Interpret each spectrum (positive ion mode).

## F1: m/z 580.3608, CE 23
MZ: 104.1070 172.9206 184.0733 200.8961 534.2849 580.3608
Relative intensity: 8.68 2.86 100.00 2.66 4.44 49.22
ion: [C5H14NO+] - [C5H15NO4P+] - - [precursor]
Call: Ion formula probably C28H55NO9P+. Class: Glycerophospholipids. Observed at 4.4 min.

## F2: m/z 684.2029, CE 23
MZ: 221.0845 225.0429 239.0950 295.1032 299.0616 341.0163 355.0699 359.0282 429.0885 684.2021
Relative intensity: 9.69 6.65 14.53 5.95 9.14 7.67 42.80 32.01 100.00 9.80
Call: Likely siloxane background ion. Observed at 4.3 min.

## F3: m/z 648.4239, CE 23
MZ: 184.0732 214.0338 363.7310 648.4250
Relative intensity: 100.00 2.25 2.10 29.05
ion: [C5H15NO4P+] - - [precursor]
Call: Likely formula C33H64NO10P ([M+H-H2O]+, ion C33H63NO9P+). A better scan would help confirm this. Observed at 4.3 min.

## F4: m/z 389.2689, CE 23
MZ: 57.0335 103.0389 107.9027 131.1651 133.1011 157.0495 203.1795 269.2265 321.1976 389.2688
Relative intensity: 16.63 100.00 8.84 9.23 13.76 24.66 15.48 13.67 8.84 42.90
ion: [C3H5O+] [C4H7O3+] - - [C10H13+] [C7H9O4+] [C15H23+] [C20H29+] - [precursor]
Call: The ion is C24H37O4+. A better scan would help confirm this. Observed at 4.2 min.

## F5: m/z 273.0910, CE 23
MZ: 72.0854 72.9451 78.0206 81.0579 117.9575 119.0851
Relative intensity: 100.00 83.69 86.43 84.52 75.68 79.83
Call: Ion formula probably C19H13O2+. A better scan would help confirm this. Some main peaks are unassigned, so the spectrum may be mixed. Observed at 4.4 min.

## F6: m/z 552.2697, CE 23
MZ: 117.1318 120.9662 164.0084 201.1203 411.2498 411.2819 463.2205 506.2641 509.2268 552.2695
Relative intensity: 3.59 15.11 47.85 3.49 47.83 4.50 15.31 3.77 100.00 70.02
ion: - - [C2H8NNaO4P+] - [C24H36NaO4+] - [C23H37NaO6P+] - [C24H39NaO8P+] [precursor]
Call: Ion formula probably C26H44NNaO8P+. Observed at 4.2 min.

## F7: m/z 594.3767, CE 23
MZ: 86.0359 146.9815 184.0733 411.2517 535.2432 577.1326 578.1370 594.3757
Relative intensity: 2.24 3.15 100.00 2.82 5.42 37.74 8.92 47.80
ion: - - [C5H15NO4P+] - - - - [precursor]
Call: Tentatively the lipid PC 21:1;O (C29H56NO9P, [M+H]+). The spectrum may be mixed. Observed at 4.4 min.

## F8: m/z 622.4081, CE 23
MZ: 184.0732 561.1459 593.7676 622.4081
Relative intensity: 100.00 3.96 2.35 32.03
ion: [C5H15NO4P+] - - [precursor]
Call: Likely the lipid PC 23:1;O (C31H60NO9P, [M+H]+). Observed at 4.3 min.

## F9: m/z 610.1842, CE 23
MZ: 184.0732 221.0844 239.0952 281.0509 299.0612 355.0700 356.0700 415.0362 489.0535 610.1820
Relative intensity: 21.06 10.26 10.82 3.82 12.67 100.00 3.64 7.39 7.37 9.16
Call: Likely siloxane background ion. Observed at 4.4 min.

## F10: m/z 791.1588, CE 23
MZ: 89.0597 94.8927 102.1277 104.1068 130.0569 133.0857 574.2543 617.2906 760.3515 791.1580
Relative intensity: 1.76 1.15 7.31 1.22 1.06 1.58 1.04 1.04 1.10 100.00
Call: Ion formula probably C40H32NaO16+. This ion alone may not settle the call. Observed at 4.5 min.

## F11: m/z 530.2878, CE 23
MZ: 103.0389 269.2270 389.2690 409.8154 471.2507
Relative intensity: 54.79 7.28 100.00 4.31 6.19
ion: [C4H7O3+] [C20H29+] [C24H37O4+] - [C24H40O7P+]
Call: Ion formula probably C26H45NO8P+. Class: Glycerophospholipids. Observed at 4.2 min.

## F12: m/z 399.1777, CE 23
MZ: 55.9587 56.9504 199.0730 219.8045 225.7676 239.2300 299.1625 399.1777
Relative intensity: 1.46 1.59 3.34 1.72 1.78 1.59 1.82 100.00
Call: Ion formula probably C21H28NaO6+. A better scan would help confirm this. Observed at 4.2 min.

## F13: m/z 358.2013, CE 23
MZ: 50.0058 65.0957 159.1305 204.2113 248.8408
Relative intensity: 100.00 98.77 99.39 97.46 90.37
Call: Ion formula probably C21H28NO4+. A better scan would help confirm this. Observed at 4.2 min.

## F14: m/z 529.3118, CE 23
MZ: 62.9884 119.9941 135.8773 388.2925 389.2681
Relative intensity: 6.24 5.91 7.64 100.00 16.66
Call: Ion formula probably C27H47NO7P+. What was isolated is the M+1 isotope of that ion. Observed at 4.5 min.

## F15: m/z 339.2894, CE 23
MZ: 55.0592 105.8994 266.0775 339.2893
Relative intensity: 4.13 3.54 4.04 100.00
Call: Ion formula probably C21H39O3+. A better scan would help confirm this. Observed at 4.2 min.

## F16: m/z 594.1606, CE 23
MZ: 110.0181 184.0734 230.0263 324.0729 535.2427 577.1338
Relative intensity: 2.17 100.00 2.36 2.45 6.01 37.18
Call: Precursor loses NH3 to 577.1338. Formula candidates: C31H32NO7S2+, score 0.25; C25H31F3NO10S+, score 0.20. Observed at 4.4 min.

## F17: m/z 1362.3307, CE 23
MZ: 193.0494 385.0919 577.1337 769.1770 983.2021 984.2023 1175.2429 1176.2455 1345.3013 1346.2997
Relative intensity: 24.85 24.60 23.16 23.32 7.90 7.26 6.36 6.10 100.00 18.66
ion: [C10H9O4+] [C20H17O8+] - - [C52H39O20+] [C44H42NO25+] [C62H47O24+] - [C70H57O28+] [C69H56NO28+]
Call: [M+NH4]+ of C70H56O28; a weak lead is O=C1OCCOC(=O)c2ccc(cc2)C(=O)OCCOC(=O)c2ccc(cc2)C(=O)OCCOC(=O)c2ccc(cc2)C(=O)OCCOC(=O)c2ccc(cc2)C(=O)OCCOC(=O)c2ccc(cc2)C(=O)OCCOC(=O)c2ccc(cc2)C(=O)OCCOC(=O)c2ccc1cc2 or something close to it. Observed at 4.3 min.
Structure candidates for C70H56O28 [M+NH4]+, most likely first: O=C1OCCOC(=O)c2ccc(cc2)C(=O)OCCOC(=O)c2ccc(cc2)C(=O)OCCOC(=O)c2ccc(cc2)C(=O)OCCOC(=O)c2ccc(cc2)C(=O)OCCOC(=O)c2ccc(cc2)C(=O)OCCOC(=O)c2ccc(cc2)C(=O)OCCOC(=O)c2ccc1cc2, p=0.18; none of these, p=0.82

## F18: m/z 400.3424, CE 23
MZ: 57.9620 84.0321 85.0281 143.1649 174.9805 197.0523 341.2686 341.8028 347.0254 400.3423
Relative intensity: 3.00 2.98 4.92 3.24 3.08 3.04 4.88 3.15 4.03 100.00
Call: The ion is C23H46NO4+. Observed at 4.3 min.

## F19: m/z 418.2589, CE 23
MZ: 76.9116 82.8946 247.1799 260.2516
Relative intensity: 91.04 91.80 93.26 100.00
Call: Ion formula probably C24H36NO5+. This ion alone may not settle the call. Observed at 4.2 min.

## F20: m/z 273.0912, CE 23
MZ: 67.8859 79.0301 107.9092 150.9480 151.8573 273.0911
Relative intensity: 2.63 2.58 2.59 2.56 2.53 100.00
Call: Ion formula probably C19H13O2+. A better scan would help confirm this. Observed at 4.3 min.

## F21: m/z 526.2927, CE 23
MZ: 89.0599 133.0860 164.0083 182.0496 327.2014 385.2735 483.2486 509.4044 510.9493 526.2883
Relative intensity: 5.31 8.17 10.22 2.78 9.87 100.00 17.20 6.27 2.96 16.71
ion: - - [C2H8NNaO4P+] - - - [C23H41NaO7P+] - - [precursor]
Call: Tentatively the lipid PE O-20:3 (C25H46NO7P, [M+Na]+). Observed at 4.4 min.

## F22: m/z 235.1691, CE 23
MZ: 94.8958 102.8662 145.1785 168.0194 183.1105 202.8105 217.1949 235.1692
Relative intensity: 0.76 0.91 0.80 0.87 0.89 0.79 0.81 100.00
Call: Ion formula probably C15H23O2+. Observed at 4.2 min.

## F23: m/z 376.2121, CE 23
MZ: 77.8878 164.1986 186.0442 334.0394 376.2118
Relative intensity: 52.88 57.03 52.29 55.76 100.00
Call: Ion formula probably C21H30NO5+. This ion alone may not settle the call. Some main peaks are unassigned, so the spectrum may be mixed. Observed at 4.3 min.

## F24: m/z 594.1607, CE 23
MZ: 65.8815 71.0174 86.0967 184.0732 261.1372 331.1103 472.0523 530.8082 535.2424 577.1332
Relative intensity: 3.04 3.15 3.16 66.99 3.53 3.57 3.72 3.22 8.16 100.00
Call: Precursor loses NH3 to 577.1332. Formula candidates: C30H28NO12+, score 0.85. If right, neutral C30H24O12, [M+NH4]+. Observed at 4.3 min.

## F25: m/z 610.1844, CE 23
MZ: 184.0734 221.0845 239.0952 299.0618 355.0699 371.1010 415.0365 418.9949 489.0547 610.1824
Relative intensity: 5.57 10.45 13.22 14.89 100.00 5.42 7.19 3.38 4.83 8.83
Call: Likely siloxane background ion. Observed at 4.2 min.

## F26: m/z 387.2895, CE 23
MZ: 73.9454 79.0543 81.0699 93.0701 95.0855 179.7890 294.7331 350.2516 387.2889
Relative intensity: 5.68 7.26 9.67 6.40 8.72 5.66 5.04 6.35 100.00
ion: - [C6H7+] [C6H9+] [C7H9+] [C7H11+] - - - [precursor]
Call: Ion formula probably C25H39O3+. Observed at 4.3 min.
Structure candidates for C25H38O3 [M+H]+, most likely first: CC(=CCCC1CCOC1)CCC=C(C)CCCC(C)C=C1C=C(C)C(=O)O1, p=0.12; none of these, p=0.88

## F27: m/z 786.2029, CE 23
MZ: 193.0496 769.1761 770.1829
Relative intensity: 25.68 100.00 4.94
ion: [C10H9O4+] [C40H33O16+] -
Call: [M+NH4]+ of C40H32O16, probably O=C1OCCOC(=O)c2ccc(cc2)C(=O)OCCOC(=O)c2ccc(cc2)C(=O)OCCOC(=O)c2ccc(cc2)C(=O)OCCOC(=O)c2ccc1cc2. Observed at 4.3 min.
Structure candidates for C40H32O16 [M+NH4]+, most likely first: O=C1OCCOC(=O)c2ccc(cc2)C(=O)OCCOC(=O)c2ccc(cc2)C(=O)OCCOC(=O)c2ccc(cc2)C(=O)OCCOC(=O)c2ccc1cc2, p=0.72; none of these, p=0.28

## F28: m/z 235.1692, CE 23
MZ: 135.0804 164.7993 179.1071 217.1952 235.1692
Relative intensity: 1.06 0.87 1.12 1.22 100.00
ion: [C9H11O+] - [C11H15O2+] - [precursor]
Call: The ion is C15H23O2+. Observed at 4.4 min.

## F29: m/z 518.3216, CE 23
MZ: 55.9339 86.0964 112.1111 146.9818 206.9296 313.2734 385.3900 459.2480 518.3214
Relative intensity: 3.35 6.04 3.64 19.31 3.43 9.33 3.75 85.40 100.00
ion: - [C5H12N+] [C7H14N+] [C2H5NaO4P+] - [C19H37O3+] - [C21H41NaO7P+] [precursor]
Call: Tentatively the lipid LPC 16:0 (C24H50NO7P, [M+Na]+). Observed at 4.3 min.

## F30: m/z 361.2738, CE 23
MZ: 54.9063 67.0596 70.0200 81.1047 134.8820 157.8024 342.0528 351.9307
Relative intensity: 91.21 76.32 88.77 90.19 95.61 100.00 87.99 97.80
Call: The ion is C23H37O3+. A better scan would help confirm this. Some main peaks are unassigned, so the spectrum may be mixed. Observed at 4.2 min.

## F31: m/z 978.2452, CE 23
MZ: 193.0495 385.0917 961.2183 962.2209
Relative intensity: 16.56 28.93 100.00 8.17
ion: [C10H9O4+] [C20H17O8+] [C50H41O20+] -
Call: [M+NH4]+ of C50H40O20, probably O=C1OCCOC(=O)c2ccc(cc2)C(=O)OCCOC(=O)c2ccc(cc2)C(=O)OCCOC(=O)c2ccc(cc2)C(=O)OCCOC(=O)c2ccc(cc2)C(=O)OCCOC(=O)c2ccc1cc2. Observed at 4.5 min.
Structure candidates for C50H40O20 [M+NH4]+, most likely first: O=C1OCCOC(=O)c2ccc(cc2)C(=O)OCCOC(=O)c2ccc(cc2)C(=O)OCCOC(=O)c2ccc(cc2)C(=O)OCCOC(=O)c2ccc(cc2)C(=O)OCCOC(=O)c2ccc1cc2, p=0.80; none of these, p=0.20

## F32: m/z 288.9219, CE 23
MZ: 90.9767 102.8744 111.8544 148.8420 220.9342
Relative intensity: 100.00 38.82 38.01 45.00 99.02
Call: Likely inorganic or metal-containing ion. Observed at 4.2 min.

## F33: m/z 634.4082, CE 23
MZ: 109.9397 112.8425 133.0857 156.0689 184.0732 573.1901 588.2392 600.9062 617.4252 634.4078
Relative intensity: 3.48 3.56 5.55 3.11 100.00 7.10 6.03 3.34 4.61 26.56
ion: - - - - [C5H15NO4P+] - - - - [precursor]
Call: Likely the lipid PS 26:0 (C32H62NO10P, [M+H-H2O]+). A better scan would help confirm this. Observed at 4.3 min.

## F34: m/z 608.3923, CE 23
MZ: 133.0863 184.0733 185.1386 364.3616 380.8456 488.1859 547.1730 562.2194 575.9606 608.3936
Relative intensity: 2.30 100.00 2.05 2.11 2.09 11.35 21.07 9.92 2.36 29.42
ion: - [C5H15NO4P+] - - - - - - - [precursor]
Call: Likely the lipid PC 22:1;O (C30H58NO9P, [M+H]+). Observed at 4.3 min.

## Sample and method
Organism: Homo sapiens
Mass spectrometer: Thermo Orbitrap Exploris 240
Sample: treatment: mock infection; time: 24 hours post infection; strain: HFF-hTERT fibroblasts; material: cultured fibroblast cells; infection status: Uninfected
Project: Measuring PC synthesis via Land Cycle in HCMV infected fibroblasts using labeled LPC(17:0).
